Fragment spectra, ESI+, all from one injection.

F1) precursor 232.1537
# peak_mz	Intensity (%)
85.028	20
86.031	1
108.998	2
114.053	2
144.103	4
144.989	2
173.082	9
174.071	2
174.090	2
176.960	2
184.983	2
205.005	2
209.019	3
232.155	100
Composition C11H22NO4+; not identified further. Elutes at 1.6 min.

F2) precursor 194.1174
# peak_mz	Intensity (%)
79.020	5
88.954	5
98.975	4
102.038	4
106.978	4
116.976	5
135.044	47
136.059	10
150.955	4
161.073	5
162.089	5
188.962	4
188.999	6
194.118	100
Ion formula probably C11H16NO2+. Confidence 0.81. Elutes at 1.7 min.
Peak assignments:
m/z 135.044 C8H7O2+ loss of C3H9N
m/z 194.118 C11H16NO2+ (precursor)

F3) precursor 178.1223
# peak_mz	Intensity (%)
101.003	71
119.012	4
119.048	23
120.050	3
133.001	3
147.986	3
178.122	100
Ion formula probably C11H16NO+. This scan alone may not settle the call. Elutes at 1.7 min.

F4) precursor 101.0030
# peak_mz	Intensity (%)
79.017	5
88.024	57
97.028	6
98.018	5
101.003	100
No formula scored well. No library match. Elutes at 1.7 min.

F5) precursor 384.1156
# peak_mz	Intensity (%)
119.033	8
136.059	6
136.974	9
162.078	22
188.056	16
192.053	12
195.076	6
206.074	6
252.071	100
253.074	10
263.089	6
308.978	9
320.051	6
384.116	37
[M+H]+ of C14H17N5O8; probably S-N6-succinyladenosine, O=C(O)CC(Nc1ncnc2c1ncn2C1OC(CO)C(O)C1O)C(=O)O or a near isomer. Confidence 0.75. Elutes at 1.7 min.
Structure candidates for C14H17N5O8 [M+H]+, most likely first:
S-N6-succinyladenosine, O=C(O)CC(Nc1ncnc2c1ncn2C1OC(CO)C(O)C1O)C(=O)O (43%)
not listed (57%)
Peak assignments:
m/z 119.033 C4H7O4+
m/z 136.059 C4H10NO4+
m/z 162.078 C9H10N2O+•
m/z 188.056 C8H6N5O+
m/z 192.053 C9H8N2O3+•
m/z 195.076 C9H11N2O3+
m/z 320.051 C13H10N3O7+ loss of CH8N2O
m/z 384.116 C14H18N5O8+ (precursor)

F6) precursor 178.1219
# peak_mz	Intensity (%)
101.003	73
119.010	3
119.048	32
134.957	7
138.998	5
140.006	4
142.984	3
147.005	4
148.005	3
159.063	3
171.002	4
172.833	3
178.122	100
Ion formula probably C11H16NO+. This scan alone may not settle the call. Elutes at 1.7 min.

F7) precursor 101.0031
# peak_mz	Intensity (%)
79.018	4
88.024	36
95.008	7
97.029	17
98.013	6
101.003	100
No formula scored well. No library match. Elutes at 1.8 min.

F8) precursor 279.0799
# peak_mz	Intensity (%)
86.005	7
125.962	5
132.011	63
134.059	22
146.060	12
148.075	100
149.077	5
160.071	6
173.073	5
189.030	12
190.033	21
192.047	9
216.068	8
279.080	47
Tentatively O=C(O)C1CSC(Cc2c[nH]c3ccc(O)cc23)N1 (C13H14N2O3S, [M+H]+). Confidence 0.65. Elutes at 1.8 min.
Structure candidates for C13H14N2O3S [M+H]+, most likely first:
O=C(O)C1CSC(Cc2c[nH]c3ccc(O)cc23)N1 (65%)
not listed (35%)
Peak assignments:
m/z 132.011 C4H6NO2S+
m/z 134.059 C8H8NO+
m/z 146.060 C9H8NO+
m/z 148.075 C9H10NO+
m/z 189.030 C9H5N2O3+ loss of C4H10S
m/z 192.047 C10H10NOS+ loss of C3H5NO2
m/z 279.080 C13H15N2O3S+ (precursor)

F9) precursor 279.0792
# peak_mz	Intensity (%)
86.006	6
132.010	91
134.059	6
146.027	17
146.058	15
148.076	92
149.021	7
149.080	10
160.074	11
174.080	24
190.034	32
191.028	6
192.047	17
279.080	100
Tentatively O=C(O)C1CSC(Cc2c[nH]c3ccc(O)cc23)N1 (C13H14N2O3S, [M+H]+). Confidence 0.66. Elutes at 1.9 min.
Structure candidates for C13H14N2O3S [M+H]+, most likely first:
O=C(O)C1CSC(Cc2c[nH]c3ccc(O)cc23)N1 (66%)
not listed (34%)
Peak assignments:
m/z 86.006 C3H4NS+
m/z 132.010 C4H6NO2S+
m/z 134.059 C8H8NO+
m/z 146.027 C5H8NO2S+
m/z 148.076 C9H10NO+
m/z 191.028 C9H7N2OS+ loss of C4H8O2
m/z 192.047 C10H10NOS+ loss of C3H5NO2
m/z 279.080 C13H15N2O3S+ (precursor)

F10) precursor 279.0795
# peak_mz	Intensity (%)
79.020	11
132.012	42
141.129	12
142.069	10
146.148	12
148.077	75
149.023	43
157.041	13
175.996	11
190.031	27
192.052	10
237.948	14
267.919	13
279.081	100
Ion formula probably C13H15N2O3S+. Elutes at 1.9 min.

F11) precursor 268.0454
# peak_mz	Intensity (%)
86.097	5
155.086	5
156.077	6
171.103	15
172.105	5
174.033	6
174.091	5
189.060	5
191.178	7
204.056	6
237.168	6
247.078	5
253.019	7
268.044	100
No formula scored well. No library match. Elutes at 1.9 min.

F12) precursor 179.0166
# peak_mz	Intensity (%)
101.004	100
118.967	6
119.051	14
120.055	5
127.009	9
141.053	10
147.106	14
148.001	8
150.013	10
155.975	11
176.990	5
Ion formula probably C4H12NaO2S2+. This scan alone may not settle the call. Elutes at 2.1 min.

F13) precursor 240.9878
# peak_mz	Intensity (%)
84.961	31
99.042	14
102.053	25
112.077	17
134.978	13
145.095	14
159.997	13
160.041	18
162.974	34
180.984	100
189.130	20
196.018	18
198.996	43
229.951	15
Likely inorganic or metal-containing ion. This scan alone may not settle the call. Confidence 0.78. Elutes at 2.3 min.

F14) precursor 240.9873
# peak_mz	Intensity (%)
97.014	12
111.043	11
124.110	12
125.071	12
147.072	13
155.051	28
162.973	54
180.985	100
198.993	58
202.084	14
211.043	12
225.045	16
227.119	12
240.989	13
Likely inorganic or metal-containing ion. This scan alone may not settle the call. Confidence 0.78. Elutes at 2.3 min.

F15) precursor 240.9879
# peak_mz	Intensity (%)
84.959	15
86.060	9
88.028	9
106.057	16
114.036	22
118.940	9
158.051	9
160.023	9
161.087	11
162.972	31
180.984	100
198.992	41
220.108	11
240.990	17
Likely inorganic or metal-containing ion. This scan alone may not settle the call. Confidence 0.77. Elutes at 2.4 min.

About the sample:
Sample origin: Mus musculus
MS platform: maXis
This injection: health: autism spectrum disorder model
Study: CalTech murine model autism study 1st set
